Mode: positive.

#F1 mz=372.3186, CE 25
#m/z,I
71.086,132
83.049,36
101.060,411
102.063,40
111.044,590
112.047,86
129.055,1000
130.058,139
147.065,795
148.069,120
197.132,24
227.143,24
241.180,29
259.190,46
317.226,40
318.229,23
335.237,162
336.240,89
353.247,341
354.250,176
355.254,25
Likely Di(2-ethylhexyl) adipate, CCCCC(CC)COC(=O)CCCCC(=O)OCC(CC)CCCC (C22H42O4, [M+H]+). Likely class: Fatty Acyls. What was isolated is the M+1 isotope of that ion. (p = 0.81). It comes off at 1003 s.

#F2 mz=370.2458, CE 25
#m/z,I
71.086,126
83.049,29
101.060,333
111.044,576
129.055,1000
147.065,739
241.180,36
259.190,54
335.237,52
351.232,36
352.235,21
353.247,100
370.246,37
Small ions: 147.065 C6H11O4+, 129.055 C6H9O3+, 111.044 C6H7O2+, 101.060 C5H9O2+, 71.086 C5H11+. The spectrum may be mixed. It comes off at 1009 s.

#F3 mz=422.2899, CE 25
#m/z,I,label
89.986,23,
150.923,22,
202.078,54,
227.143,25,
243.138,26,
323.237,35,
333.221,70,C24H29O+ (H11NO4 lost)
351.232,367,C24H31O2+ (H9NO3 lost)
352.235,46,
369.242,1000,C24H33O3+ (2 H2O + NH3 lost)
370.246,169,
387.253,410,C24H35O4+ (H2O + NH3 lost)
388.257,56,
405.263,105,C24H37O5+ (NH3 lost)
422.290,430,C24H40NO5+ (precursor)
Tentatively 3a-7,12-diketo-cholanic-acid, CC(CCC(=O)O)C1CCC2C3C(=O)CC4CC(O)CCC4(C)C3CC(=O)C12C or a related isomer (C24H36O5, [M+NH4]+). Likely class: Steroids and steroid derivatives. (p = 0.67). It comes off at 1013 s.
Candidates for C24H36O5 [M+NH4]+, with the chance of each: 3a-7,12-diketo-cholanic-acid, CC(CCC(=O)O)C1CCC2C3C(=O)CC4CC(O)CCC4(C)C3CC(=O)C12C (30%); other (70%)

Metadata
Organism: Homo sapiens
Instrument: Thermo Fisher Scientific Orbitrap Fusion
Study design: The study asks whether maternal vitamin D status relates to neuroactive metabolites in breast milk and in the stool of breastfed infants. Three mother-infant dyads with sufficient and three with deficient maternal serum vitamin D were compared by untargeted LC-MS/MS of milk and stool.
Material: infant stool
Extract: methanol
Clinical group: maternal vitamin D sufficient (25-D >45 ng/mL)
Sample metadata: chromatography: Reversed phase; Phenomenex Luna C18 (100 mm x 1 mm, 3-micron, 100 angstrom Pore); vitamin d status: High
Dataset: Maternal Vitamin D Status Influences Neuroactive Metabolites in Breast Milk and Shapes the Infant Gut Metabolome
